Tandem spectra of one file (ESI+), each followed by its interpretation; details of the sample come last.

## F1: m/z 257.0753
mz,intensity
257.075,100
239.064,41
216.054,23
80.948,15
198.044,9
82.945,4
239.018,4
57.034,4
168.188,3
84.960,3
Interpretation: Ion formula C8H14N2NaO6+; adduct and structure open. Another ion of the same compound would help confirm this. It comes off at 0.8 min.

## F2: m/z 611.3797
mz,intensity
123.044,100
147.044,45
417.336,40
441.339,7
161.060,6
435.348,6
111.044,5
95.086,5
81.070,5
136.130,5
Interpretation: Ion formula probably C33H55O10+. (p = 0.76). It comes off at 9.7 min.
Annotated peaks: 81.070 C6H9+ | 95.086 C7H11+ | 111.044 C6H7O2+ | 123.044 C7H7O2+ | 147.044 C9H7O2+ | 161.060 C10H9O2+ | 417.336 C27H45O3+ | 435.348 C27H47O4+

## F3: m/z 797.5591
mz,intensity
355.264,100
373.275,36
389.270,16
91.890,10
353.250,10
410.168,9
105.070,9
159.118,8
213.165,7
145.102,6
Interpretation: Small ions: 105.070 C8H9+. It comes off at 7.0 min.

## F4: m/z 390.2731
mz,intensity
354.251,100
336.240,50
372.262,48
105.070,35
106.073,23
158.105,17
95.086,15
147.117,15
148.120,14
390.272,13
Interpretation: Ion formula C24H37O4+; adduct and structure open. The selected precursor is its M+1 isotope peak. It comes off at 7.0 min.

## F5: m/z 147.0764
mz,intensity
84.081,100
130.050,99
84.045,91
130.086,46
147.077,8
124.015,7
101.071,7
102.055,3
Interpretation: Ion formula C5H11N2O3+; adduct and structure open. Class: Carboxylic acids and derivatives. (p = 1.00). It comes off at 0.9 min.
Annotated peaks: 84.045 C4H6NO+ (loss of CH5NO2) | 101.071 C4H9N2O+ (loss of CH2O2) | 130.050 C5H8NO3+ (loss of NH3) | 147.077 C5H11N2O3+ (precursor)

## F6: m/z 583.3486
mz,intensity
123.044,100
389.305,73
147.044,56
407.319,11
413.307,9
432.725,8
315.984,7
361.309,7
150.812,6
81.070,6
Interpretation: Likely formula C31H50O10 ([M+H]+, ion C31H51O10+). (p = 0.74). It comes off at 9.3 min.
Annotated peaks: 81.070 C6H9+ | 123.044 C7H7O2+ | 147.044 C9H7O2+ | 389.305 C25H41O3+ | 413.307 C27H41O3+

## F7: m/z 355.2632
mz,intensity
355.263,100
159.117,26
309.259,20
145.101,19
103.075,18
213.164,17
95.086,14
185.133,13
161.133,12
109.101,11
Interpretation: Tentatively 12-Ketolithocholic acid, CC(CCC(=O)O)C1CCC2C3CCC4CC(O)CCC4(C)C3CC(=O)C12C (C24H38O4, [M+H-2H2O]+). Class: Steroids and steroid derivatives. (p = 0.60). It comes off at 7.7 min.
Possible structures for C24H38O4 [M+H-2H2O]+ (probability): 12-Ketolithocholic acid, CC(CCC(=O)O)C1CCC2C3CCC4CC(O)CCC4(C)C3CC(=O)C12C 0.60 | not listed 0.40
Annotated peaks: 95.086 C7H11+ | 103.075 C5H11O2+ | 109.101 C8H13+ | 145.101 C11H13+ | 159.117 C12H15+ | 161.133 C12H17+ | 185.133 C14H17+ | 213.164 C16H21+ | 355.263 C24H35O2+ (precursor)

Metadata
Source: Mus musculus
Mass spectrometer: Q Exactive
Preparation in this study: Microflow LC on a Q Exactive.
Study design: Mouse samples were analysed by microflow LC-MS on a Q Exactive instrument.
Method: microflow LC, Q Exactive
Dataset: 07192021 samples QE data
Keywords: mouse
